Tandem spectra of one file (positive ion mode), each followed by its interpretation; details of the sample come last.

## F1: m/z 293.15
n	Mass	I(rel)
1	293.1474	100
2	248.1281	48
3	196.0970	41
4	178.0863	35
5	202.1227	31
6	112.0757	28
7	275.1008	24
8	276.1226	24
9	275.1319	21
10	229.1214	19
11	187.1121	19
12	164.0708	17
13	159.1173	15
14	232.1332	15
Fragments with one fitting formula: 159.1173 C12H15+, 112.0757 C6H10NO+. RT 4.7 min.

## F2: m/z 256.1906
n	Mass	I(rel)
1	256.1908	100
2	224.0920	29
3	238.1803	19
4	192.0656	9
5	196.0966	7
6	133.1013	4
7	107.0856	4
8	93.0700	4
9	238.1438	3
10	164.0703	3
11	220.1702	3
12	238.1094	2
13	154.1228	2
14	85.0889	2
Fragments with one fitting formula: 154.1228 C9H16NO+, 107.0856 C8H11+, 93.0700 C7H9+. RT 4.7 min.

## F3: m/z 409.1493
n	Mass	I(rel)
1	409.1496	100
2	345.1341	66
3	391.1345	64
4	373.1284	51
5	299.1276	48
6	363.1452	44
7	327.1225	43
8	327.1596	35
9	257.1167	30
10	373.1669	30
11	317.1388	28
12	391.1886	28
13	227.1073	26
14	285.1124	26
No annotation. RT 4.7 min.

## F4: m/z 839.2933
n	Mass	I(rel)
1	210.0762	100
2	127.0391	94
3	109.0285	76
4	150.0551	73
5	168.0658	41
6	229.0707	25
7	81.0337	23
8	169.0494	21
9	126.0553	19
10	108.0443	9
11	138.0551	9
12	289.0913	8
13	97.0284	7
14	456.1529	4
Fragments with one fitting formula: 168.0658 C8H10NO3+, 138.0551 C7H8NO2+, 127.0391 C6H7O3+, 126.0553 C6H8NO2+, 109.0285 C6H5O2+, 108.0443 C6H6NO+, 97.0284 C5H5O2+, 81.0337 C5H5O+. RT 4.7 min.

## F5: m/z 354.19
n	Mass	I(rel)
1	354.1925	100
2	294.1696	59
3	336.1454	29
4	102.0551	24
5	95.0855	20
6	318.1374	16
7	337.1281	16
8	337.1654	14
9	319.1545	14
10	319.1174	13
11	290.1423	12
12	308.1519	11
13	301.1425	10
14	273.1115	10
Fragments with one fitting formula: 102.0551 C4H8NO2+, 95.0855 C7H11+. RT 4.7 min.

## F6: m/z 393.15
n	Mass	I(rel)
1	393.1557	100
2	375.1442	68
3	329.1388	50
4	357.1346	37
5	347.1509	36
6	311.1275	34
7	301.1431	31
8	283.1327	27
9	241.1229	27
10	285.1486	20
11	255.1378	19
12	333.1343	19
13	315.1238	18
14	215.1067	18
Likely calcium adduct ion: CaC15H31NO6S+. Estimated probability 0.52. RT 4.7 min.

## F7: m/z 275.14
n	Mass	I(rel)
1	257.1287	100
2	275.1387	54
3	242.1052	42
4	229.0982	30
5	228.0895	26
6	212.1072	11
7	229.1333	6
No annotation. RT 4.7 min.

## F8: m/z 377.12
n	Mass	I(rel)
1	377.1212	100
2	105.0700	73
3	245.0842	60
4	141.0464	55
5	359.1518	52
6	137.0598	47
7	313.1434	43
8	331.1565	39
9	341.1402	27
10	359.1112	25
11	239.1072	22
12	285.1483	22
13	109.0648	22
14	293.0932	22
Likely calcium adduct ion: CaC17H25N2O3S+. Estimated probability 0.53. RT 4.7 min.

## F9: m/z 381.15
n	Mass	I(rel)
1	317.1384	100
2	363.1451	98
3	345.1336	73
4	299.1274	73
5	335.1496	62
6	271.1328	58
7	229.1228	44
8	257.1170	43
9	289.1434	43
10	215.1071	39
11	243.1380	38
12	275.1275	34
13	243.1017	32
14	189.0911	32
Unknown. RT 4.7 min.

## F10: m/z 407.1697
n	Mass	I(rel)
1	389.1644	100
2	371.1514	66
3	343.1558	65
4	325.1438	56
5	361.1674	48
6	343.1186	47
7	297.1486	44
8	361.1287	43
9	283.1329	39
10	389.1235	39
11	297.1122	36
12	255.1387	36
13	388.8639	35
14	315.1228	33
Not annotated. RT 4.8 min.

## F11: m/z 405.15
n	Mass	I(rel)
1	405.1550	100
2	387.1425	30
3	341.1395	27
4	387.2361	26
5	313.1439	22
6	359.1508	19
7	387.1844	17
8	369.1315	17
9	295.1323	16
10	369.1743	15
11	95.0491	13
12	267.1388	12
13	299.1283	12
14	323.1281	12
Fragments with one fitting formula: 95.0491 C6H7O+. RT 4.8 min.

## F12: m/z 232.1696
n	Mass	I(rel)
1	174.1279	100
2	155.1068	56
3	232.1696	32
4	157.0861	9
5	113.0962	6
Fragments with one fitting formula: 174.1279 C12H16N+, 113.0962 C7H13O+. RT 4.8 min.

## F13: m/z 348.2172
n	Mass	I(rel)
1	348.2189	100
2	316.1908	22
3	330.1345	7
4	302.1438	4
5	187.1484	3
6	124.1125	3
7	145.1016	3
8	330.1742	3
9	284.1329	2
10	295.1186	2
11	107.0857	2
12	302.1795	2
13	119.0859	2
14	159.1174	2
Fragments with one fitting formula: 159.1174 C12H15+, 124.1125 C8H14N+, 119.0859 C9H11+, 107.0857 C8H11+. RT 4.9 min.

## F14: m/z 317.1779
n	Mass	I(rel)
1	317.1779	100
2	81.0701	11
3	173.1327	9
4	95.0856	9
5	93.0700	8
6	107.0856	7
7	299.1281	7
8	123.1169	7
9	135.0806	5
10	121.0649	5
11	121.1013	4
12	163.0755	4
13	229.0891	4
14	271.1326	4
Fragments with one fitting formula: 173.1327 C13H17+, 123.1169 C9H15+, 121.1013 C9H13+, 107.0856 C8H11+, 95.0856 C7H11+, 93.0700 C7H9+, 81.0701 C6H9+. RT 4.9 min.

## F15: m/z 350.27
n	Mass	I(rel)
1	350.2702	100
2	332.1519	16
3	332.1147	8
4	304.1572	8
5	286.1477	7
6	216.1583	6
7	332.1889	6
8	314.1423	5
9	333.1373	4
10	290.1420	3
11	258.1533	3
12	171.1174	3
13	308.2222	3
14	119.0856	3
Fragments with one fitting formula: 119.0856 C9H11+. RT 4.9 min.

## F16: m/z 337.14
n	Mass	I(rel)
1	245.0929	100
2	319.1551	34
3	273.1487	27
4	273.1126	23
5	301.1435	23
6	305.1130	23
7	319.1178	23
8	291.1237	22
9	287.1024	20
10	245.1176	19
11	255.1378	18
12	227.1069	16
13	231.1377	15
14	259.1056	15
Unassigned. RT 4.9 min.

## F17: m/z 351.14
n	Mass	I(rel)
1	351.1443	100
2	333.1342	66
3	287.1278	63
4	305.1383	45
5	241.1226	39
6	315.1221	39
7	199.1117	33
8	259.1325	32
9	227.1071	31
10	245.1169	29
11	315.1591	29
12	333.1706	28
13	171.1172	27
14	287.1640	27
Likely calcium adduct ion: CaC18H28O2Cl+. Estimated probability 0.52. RT 4.9 min.

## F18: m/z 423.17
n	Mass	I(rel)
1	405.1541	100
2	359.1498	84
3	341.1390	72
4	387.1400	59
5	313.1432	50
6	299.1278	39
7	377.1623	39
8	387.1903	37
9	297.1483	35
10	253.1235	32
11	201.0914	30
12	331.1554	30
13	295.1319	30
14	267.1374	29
Likely metal adduct ion. Estimated probability 0.59. RT 4.9 min.

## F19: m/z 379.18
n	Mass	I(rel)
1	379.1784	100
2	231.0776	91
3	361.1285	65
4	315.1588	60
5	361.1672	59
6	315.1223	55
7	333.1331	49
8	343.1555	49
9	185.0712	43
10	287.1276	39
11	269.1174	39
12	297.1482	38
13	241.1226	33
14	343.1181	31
No confident match or formula. RT 4.9 min.

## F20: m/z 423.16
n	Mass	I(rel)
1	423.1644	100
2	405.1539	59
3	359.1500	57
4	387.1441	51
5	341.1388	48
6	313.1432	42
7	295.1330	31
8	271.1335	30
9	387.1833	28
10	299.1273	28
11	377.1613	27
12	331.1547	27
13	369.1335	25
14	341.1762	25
Likely calcium adduct ion: CaC16H33NO7S+. A better scan would help confirm this. Estimated probability 0.80. RT 5.0 min.

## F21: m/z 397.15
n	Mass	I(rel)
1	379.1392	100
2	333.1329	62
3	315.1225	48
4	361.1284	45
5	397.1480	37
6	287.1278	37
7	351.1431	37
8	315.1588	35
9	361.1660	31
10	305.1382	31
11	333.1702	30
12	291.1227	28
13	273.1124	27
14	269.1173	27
Not annotated. RT 5.1 min.

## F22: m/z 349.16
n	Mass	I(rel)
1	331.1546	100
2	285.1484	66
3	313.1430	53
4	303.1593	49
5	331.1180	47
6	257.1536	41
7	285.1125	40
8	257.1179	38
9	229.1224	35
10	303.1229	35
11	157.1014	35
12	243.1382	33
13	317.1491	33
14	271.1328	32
Unknown. RT 5.1 min.

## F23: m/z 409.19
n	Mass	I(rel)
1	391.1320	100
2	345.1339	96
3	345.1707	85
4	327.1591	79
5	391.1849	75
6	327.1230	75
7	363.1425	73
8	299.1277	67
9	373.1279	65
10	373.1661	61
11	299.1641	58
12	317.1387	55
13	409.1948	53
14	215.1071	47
Likely calcium adduct ion: CaC17H36NO5Cl+. Estimated probability 0.70. RT 5.1 min.

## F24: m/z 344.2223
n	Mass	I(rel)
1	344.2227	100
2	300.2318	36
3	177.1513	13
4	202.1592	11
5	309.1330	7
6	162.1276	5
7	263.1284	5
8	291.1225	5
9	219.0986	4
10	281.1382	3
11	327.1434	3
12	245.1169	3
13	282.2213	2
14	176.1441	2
Fragments with one fitting formula: 162.1276 C11H16N+. RT 5.1 min.

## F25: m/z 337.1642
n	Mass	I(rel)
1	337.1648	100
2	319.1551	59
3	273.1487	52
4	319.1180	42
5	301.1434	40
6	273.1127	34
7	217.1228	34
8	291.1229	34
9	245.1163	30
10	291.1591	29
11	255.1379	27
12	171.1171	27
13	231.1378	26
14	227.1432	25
Fragments with one fitting formula: 171.1171 C13H15+. RT 5.2 min.

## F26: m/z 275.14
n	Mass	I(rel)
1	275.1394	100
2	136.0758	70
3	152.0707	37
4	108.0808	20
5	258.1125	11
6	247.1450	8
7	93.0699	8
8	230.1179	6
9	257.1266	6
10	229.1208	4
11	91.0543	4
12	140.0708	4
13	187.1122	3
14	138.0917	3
Fragments with one fitting formula: 152.0707 C8H10NO2+, 140.0708 C7H10NO2+, 136.0758 C8H10NO+, 108.0808 C7H10N+, 93.0699 C7H9+, 91.0543 C7H7+. Possible markers: 136.0758 (tyrosine immonium). RT 5.2 min.

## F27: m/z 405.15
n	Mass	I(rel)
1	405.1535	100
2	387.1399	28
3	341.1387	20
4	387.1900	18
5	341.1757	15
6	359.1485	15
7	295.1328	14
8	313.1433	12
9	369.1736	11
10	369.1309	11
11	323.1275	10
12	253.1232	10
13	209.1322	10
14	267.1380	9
Likely metal adduct ion. Estimated probability 0.74. RT 5.2 min.

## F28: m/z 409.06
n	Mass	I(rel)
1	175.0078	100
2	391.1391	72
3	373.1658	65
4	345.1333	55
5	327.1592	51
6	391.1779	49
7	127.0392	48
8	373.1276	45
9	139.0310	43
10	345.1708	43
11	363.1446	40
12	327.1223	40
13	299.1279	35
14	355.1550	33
Fragments with one fitting formula: 127.0392 C6H7O3+. RT 5.2 min.

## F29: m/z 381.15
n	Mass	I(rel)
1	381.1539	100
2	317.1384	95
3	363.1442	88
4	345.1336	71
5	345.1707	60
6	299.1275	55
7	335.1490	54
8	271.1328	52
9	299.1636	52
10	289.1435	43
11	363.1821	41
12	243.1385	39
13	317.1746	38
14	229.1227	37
No annotation. RT 5.3 min.

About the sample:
Source given for the study: environmental samples
Instrument: Q Exactive
Extract: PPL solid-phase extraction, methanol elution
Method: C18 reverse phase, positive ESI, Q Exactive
Latitude and longitude as deposited: 34.85 N, 121.47 W
Material: seawater dissolved organic matter
Data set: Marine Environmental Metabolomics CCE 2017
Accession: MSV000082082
